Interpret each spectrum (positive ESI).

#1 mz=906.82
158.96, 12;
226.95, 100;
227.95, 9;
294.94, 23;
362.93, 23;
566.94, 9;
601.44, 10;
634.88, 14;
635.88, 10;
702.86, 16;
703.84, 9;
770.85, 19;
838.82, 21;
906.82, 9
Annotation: Reads as salt cluster ion (C13H13O26Na14+). This scan alone may not settle the call. RT 649 s.

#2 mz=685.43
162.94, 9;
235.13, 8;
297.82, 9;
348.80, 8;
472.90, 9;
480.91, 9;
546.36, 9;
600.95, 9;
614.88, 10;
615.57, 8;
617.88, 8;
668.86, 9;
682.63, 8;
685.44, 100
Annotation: Ion formula probably C42H63NaO4P+. Another ion of the same compound would help confirm this. RT 628 s.

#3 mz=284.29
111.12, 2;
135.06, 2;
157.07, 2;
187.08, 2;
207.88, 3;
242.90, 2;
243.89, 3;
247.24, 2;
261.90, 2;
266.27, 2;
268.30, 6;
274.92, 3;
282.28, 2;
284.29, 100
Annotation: Ion formula probably C18H38NO+. RT 624 s.

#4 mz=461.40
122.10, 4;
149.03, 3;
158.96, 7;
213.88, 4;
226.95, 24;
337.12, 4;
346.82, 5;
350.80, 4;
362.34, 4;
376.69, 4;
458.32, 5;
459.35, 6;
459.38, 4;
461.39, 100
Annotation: Ion formula probably C28H54NaO3+. Another ion of the same compound would help confirm this. RT 641 s.

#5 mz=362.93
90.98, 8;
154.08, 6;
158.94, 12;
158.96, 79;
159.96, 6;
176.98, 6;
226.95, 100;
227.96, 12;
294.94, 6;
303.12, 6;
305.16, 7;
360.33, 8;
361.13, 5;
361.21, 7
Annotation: Reads as inorganic or metal-containing ion. RT 652 s.

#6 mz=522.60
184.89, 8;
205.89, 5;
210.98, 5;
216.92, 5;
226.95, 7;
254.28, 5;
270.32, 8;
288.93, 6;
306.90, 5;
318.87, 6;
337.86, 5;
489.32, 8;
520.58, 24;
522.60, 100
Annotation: Ion formula probably C36H76N+. RT 638 s.

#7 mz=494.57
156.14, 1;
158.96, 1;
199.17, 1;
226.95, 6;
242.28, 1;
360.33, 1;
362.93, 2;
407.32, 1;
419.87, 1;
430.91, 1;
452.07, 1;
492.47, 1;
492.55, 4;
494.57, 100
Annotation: Ion formula probably C34H72N+. This scan alone may not settle the call. RT 631 s.

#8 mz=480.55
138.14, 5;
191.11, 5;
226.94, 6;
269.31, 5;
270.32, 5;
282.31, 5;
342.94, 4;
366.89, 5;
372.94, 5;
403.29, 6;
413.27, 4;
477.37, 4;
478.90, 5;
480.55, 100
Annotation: Ion formula probably C33H70N+. This scan alone may not settle the call. RT 628 s.

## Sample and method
Sample origin: Cyanobacteria
Acquired on: maXis
Preparation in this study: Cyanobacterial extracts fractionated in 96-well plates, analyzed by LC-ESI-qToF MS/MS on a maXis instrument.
Method: LC-ESI-qToF MS/MS, maXis
Study: Cyanobacteria
MassIVE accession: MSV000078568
